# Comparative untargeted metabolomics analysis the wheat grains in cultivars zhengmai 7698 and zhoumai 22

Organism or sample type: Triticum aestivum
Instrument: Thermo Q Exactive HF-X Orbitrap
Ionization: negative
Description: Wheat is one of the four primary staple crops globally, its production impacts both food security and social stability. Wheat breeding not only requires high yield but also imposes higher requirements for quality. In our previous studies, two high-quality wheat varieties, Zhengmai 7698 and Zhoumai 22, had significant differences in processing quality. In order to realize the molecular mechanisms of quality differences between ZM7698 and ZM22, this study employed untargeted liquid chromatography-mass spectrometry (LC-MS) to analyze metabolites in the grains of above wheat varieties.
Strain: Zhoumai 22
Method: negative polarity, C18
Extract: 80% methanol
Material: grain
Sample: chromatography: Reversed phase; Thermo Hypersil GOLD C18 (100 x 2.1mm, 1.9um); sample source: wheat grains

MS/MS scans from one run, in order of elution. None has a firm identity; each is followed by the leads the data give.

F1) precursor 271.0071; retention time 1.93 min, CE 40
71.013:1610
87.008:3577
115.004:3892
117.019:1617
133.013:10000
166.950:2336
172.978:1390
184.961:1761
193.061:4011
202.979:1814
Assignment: Best ion formula, uncertain: C8H8NaO9-. Another ion of the same compound would help confirm this. Confidence 0.72. The spectrum may be mixed.
Assigned peaks: m/z 71.013 C3H3O2- | m/z 87.008 C3H3O3- | m/z 115.004 C4H3O4- | m/z 117.019 C4H5O4- | m/z 133.013 C4H5O5-

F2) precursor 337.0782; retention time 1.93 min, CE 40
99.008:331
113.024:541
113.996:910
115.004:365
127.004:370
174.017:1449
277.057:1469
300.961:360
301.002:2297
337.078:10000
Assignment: Unknown.

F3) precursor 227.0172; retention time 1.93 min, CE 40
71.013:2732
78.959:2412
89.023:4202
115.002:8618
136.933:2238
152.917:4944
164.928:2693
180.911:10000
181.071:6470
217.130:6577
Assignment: Composition C7H8NaO7-; not identified further. Another ion of the same compound would help confirm this. Some main peaks are unassigned, so the spectrum may be mixed. The spectrum may be mixed.

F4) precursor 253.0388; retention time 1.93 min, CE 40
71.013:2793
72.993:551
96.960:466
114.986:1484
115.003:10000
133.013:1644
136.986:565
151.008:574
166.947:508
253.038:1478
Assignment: Unassigned. The spectrum may be mixed.

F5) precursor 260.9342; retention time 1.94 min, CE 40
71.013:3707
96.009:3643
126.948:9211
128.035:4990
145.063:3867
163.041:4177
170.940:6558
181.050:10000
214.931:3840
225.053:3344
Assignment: No confident match or formula. The spectrum may be mixed.

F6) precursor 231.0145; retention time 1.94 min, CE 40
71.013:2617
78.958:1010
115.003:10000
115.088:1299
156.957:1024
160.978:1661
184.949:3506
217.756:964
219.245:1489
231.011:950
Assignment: The ion at 115.003 would be the monomer if this is a proton-bound dimer.

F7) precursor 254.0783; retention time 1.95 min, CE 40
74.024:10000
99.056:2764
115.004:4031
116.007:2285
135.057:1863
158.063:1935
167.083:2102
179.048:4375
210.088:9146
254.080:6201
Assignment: Mass differences fit CO2 to 210.088.

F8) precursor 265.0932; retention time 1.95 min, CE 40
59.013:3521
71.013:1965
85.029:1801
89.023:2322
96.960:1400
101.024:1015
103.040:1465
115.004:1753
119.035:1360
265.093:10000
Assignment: Mass differences fit C6H10O4 to 119.035, C6H10O5 to 103.040, C6H12O6 to 85.029.

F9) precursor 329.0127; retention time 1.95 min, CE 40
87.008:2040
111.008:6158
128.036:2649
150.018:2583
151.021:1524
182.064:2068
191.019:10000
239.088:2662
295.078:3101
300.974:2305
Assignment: Unknown. The spectrum may be mixed.

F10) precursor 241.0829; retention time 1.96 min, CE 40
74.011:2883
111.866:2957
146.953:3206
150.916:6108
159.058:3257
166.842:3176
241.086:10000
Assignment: Likely inorganic or metal-containing ion. A better scan would help confirm this. Confidence 0.78.

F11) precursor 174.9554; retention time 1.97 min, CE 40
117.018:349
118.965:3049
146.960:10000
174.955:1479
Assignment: Probably not a sample metabolite as such: calcium adduct ion, CaC3H3O6-. Confidence 0.89.

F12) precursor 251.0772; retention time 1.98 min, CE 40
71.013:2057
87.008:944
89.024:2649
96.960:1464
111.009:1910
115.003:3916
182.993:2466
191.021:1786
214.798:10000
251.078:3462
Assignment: Best ion formula, uncertain: C9H15O8-. The spectrum may be mixed.

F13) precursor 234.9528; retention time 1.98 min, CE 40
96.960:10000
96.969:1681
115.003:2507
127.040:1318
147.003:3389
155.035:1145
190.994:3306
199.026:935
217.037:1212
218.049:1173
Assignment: Unknown. The spectrum may be mixed.

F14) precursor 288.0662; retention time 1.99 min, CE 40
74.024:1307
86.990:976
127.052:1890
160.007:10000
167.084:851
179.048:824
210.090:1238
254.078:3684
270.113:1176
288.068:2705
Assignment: Mass differences fit H2S to 254.078.

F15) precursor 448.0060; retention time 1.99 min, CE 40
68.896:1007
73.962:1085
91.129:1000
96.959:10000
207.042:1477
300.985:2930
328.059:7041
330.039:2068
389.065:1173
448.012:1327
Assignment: Likely inorganic or metal-containing ion. A better scan would help confirm this. Confidence 0.77.

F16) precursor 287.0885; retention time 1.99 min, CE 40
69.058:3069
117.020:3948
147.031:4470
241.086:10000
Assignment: Best ion formula, uncertain: C11H15N2O7-. A better scan would help confirm this.

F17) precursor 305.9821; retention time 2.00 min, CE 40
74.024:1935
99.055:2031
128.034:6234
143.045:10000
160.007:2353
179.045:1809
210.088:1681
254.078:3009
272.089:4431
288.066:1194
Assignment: No confident match or formula. The spectrum may be mixed.

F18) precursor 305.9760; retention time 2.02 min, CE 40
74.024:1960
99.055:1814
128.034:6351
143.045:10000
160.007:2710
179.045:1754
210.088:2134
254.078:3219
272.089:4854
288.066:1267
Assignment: No confident match or formula. The spectrum may be mixed.

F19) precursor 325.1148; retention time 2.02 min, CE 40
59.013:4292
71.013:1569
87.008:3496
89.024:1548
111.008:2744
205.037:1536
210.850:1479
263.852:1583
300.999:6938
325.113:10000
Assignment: Composition C12H21O10-; not identified further. A better scan would help confirm this. Confidence 0.92.
Assigned peaks: m/z 59.013 C2H3O2- | m/z 71.013 C3H3O2- | m/z 87.008 C3H3O3- | m/z 89.024 C3H5O3- | m/z 111.008 C5H3O3- | m/z 325.113 C12H21O10- precursor

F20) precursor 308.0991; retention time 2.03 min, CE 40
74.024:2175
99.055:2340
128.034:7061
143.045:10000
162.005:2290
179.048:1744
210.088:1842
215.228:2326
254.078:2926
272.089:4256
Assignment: Best ion formula, uncertain: C11H18NO9-. Another ion of the same compound would help confirm this. Some main peaks are unassigned, so the spectrum may be mixed. The spectrum may be mixed.

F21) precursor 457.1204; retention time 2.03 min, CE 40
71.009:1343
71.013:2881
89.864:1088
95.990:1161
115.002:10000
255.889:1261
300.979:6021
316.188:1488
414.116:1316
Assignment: Composition C16H25O15-; not identified further. A better scan would help confirm this. Some main peaks are unassigned, so the spectrum may be mixed.

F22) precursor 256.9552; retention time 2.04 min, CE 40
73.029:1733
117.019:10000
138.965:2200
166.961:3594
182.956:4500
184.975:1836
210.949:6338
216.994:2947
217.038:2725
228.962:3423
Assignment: Likely inorganic or metal-containing ion. Confidence 0.80. The spectrum may be mixed.

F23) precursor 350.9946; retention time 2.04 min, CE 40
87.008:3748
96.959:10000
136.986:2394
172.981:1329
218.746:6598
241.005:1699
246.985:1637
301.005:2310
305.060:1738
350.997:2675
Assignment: Likely inorganic or metal-containing ion. Confidence 0.65. The spectrum may be mixed.

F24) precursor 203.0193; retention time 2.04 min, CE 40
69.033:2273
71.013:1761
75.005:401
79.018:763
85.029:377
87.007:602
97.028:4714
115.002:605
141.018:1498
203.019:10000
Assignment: Tentatively Daucic acid, O=C(O)C1=CC(O)C(O)C(C(=O)O)O1 (C7H8O7, [M-H]-). Confidence 0.62.
Possible structures for C7H8O7 [M-H]- (probability): Daucic acid, O=C(O)C1=CC(O)C(O)C(C(=O)O)O1 (62%) | O=C(O)CC(O)C1OC(=O)C(O)=C1O (4%) | none of these (34%)
Assigned peaks: m/z 69.033 C4H5O- | m/z 71.013 C3H3O2- | m/z 79.018 C5H3O- | m/z 85.029 C4H5O2- | m/z 87.007 C3H3O3- | m/z 97.028 C5H5O2- | m/z 115.002 C4H3O4- | m/z 141.018 C6H5O4- | m/z 203.019 C7H7O7- precursor

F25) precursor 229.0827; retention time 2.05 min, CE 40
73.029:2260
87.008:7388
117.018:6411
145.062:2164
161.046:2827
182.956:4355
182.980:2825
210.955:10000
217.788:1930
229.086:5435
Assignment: No confident match or formula. The spectrum may be mixed.

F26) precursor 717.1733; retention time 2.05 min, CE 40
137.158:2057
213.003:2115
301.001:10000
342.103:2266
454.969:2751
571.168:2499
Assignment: Best ion formula, uncertain: C24H36F3O21-. Another ion of the same compound would help confirm this. Confidence 0.64.
Assigned peaks: m/z 213.003 C8H5O7- | m/z 301.001 C5H8F3O11- | m/z 342.103 C23H15FO2-• | m/z 571.168 C18H35O20-

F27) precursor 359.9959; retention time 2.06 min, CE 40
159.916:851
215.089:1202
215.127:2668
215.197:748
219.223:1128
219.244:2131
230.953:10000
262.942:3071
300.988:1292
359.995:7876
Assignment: Likely inorganic or metal-containing ion. A better scan would help confirm this. Confidence 0.78.

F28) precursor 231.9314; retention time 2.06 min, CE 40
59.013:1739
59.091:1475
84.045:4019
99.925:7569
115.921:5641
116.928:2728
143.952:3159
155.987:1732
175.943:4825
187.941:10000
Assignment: Likely inorganic or metal-containing ion. Confidence 0.80.

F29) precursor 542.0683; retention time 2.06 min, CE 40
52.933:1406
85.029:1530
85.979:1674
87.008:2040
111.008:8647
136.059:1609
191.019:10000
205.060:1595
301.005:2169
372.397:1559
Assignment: Unassigned.

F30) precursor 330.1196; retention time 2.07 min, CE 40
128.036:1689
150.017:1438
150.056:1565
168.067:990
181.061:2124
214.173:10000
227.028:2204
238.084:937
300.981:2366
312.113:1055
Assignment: Unassigned. The spectrum may be mixed.
